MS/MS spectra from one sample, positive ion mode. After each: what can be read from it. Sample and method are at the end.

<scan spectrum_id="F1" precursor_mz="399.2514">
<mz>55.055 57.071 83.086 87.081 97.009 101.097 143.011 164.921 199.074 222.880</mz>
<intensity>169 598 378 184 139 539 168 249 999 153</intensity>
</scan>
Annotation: [M+H]+ of C18H39O7P, probably Tri(butoxyethyl)phosphate, CCCCOCCOP(=O)(OCCOCCCC)OCCOCCCC. Estimated probability 0.81. Retention 1.9 min. Energy setting: 27.5.
Annotated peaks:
  55.055 C4H7+
  57.071 C4H9+ from *CCCC
  83.086 C6H11+
  87.081 C5H11O+ from *COCCCC
  101.097 C6H13O+ from *CCOCCCC
  143.011 C2H8O5P+
  199.074 C6H16O5P+
Chance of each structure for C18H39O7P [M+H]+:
  0.81 Tri(butoxyethyl)phosphate, CCCCOCCOP(=O)(OCCOCCCC)OCCOCCCC
  0.19 none of these

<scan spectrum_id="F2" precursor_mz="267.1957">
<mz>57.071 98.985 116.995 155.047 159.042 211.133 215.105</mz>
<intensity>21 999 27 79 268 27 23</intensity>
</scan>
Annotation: Composition C16H27O3+; not identified further. A better scan would help confirm this. Much of the strong signal is not assigned to this ion. The spectrum may be mixed. Retention 1.9 min. Energy setting: 27.5.

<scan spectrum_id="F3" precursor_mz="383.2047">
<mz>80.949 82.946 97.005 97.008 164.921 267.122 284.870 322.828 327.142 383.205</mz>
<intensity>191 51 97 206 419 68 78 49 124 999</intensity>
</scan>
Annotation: Composition C18H32NaO7+; not identified further. A better scan would help confirm this. Retention 1.9 min. Energy setting: 27.5.

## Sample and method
Source: Homo sapiens
Instrument: Thermo Q Exactive Orbitrap
Study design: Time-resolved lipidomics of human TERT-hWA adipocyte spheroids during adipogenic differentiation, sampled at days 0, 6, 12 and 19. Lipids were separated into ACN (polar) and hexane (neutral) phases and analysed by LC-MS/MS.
This injection: strain: TERT-hWA; method: hexane phase; reversed phase C18; positive mode; extract: hexane phase; material: Adipocyte spheroids; time: day 6; treatment: adipogenic differentiation cocktail
Dataset: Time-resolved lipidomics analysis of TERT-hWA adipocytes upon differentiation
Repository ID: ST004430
